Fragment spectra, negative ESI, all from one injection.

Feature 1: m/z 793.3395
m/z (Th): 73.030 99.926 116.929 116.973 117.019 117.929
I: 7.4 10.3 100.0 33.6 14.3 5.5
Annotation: Small ions: 117.019 C4H5O4-, 73.030 C3H5O2-. Formula: undetermined. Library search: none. Energy setting: 27.5.

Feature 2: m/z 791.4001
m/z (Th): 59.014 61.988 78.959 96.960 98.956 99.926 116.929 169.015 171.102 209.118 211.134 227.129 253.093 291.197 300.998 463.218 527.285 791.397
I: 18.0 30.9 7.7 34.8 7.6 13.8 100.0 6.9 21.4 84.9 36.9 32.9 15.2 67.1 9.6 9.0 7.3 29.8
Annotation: Small ions: 59.014 C2H3O2-. Formula: undetermined. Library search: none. Energy setting: 27.5.

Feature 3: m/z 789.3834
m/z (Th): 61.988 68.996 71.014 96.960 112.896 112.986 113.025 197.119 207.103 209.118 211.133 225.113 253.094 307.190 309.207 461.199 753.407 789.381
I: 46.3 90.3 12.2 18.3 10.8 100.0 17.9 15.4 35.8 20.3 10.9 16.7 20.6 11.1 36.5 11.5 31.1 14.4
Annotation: Losses from the precursor: HCl to 753.407. Small ions: 113.025 C5H5O3-, 71.014 C3H3O2-. Formula: undetermined. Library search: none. Energy setting: 27.5.

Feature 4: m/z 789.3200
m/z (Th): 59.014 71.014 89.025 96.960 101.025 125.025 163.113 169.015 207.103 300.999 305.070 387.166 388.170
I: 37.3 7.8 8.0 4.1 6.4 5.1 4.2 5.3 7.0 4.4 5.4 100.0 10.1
ann: [C2H3O2-] [C3H3O2-] [C3H5O3-] - [C4H5O3-] [C6H5O3-] [C11H15O-] [C7H5O5-] [C12H15O3-] - - [C18H27O9-] -
Annotation: Tentative composition C36H53O19-. Energy setting: 27.5.

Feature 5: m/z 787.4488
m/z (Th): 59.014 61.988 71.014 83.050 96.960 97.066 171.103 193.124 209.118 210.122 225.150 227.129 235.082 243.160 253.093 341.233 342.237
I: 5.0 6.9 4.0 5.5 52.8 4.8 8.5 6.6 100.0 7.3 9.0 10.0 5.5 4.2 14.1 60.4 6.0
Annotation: Small ions: 171.103 C9H15O3-, 83.050 C5H7O-. Formula: undetermined. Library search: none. Energy setting: 27.5.

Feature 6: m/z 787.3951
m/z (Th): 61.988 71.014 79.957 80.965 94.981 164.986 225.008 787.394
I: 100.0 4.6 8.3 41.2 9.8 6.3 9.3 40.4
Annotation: Tentative composition C39H63O14S-. Some main peaks are unassigned, so the spectrum may be mixed. Energy setting: 27.5.

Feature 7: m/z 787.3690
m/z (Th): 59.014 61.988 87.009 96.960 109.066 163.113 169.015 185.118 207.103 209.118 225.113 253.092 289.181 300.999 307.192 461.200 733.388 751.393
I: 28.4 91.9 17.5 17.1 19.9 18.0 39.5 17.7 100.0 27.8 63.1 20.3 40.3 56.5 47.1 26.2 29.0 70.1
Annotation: Losses from the precursor: HCl to 751.393. Small ions: 163.113 C11H15O-, 109.066 C7H9O-, 87.009 C3H3O3-, 59.014 C2H3O2-. Formula: undetermined. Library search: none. Energy setting: 27.5.

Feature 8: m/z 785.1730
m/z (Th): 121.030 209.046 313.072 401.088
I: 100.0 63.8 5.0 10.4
ann: [C7H5O2-] [C10H9O5-] [C17H13O6-] [C20H17O9-]
Annotation: [M-H]- of C40H34O17; best candidate, uncertain: O=C(O)c1ccc(C(=O)OCCOC(=O)c2ccc(C(=O)OCCOC(=O)c3ccc(C(=O)OCCOC(=O)c4ccc(C(=O)OCCO)cc4)cc3)cc2)cc1. Energy setting: 27.5.
Candidates for C40H34O17 [M-H]-, with the chance of each: 0.67 O=C(O)c1ccc(C(=O)OCCOC(=O)c2ccc(C(=O)OCCOC(=O)c3ccc(C(=O)OCCOC(=O)c4ccc(C(=O)OCCO)cc4)cc3)cc2)cc1; 0.33 not listed

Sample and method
Source given for the study: Punica granatum
Mass spectrometer: Q Exactive
Study: Reference metabolome of Punica granatum, several tissues, redundant spectra removed
